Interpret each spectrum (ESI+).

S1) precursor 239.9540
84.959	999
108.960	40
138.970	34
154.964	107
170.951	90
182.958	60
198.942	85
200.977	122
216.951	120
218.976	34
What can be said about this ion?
Reads as inorganic or metal-containing ion. Confidence 0.80. Retention 0.7 min.

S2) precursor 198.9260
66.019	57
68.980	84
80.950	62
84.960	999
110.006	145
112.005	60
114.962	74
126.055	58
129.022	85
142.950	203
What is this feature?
Reads as inorganic or metal-containing ion. Confidence 0.80. Retention 0.7 min.

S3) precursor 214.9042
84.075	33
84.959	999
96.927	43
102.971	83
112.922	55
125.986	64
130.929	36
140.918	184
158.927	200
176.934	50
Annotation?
Reads as inorganic or metal-containing ion. Confidence 0.80. Retention 0.7 min.

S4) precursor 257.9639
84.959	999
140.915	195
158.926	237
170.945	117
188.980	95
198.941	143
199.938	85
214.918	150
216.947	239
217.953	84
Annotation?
Reads as inorganic or metal-containing ion. Confidence 0.80. Retention 0.7 min.

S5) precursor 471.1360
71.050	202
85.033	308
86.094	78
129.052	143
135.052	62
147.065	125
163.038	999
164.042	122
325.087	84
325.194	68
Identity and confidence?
Reads as metal adduct ion. Confidence 0.58. Retention 4.9 min.

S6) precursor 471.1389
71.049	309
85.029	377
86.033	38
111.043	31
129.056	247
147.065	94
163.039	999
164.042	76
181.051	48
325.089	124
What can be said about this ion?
Reads as metal adduct ion. Confidence 0.58. Retention 5.9 min.

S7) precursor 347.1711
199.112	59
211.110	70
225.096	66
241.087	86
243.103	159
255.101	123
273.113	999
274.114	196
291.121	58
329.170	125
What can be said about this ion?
Ion formula probably C16H27O8+. This spectrum alone may not be enough to confirm it. Retention 6.5 min.

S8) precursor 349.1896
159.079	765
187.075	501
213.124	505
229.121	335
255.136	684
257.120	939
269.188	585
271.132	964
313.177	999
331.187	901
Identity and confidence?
Reads as calcium adduct ion (CaC16H32NO3Na+). Confidence 0.52. Retention 7.5 min.

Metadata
Organism: Eremophila glabra
Acquired on: micrOTOF-Q II
Preparation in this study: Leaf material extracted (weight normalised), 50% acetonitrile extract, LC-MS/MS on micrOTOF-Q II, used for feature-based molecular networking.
Phylogenetic clade: h14
Material: leaf extract
Setting: eremean
Dataset: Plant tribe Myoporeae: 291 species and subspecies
Tags: Eremophila, Scrophulariaceae, Myoporeae, diterpenoid, serrulatane, viscidane
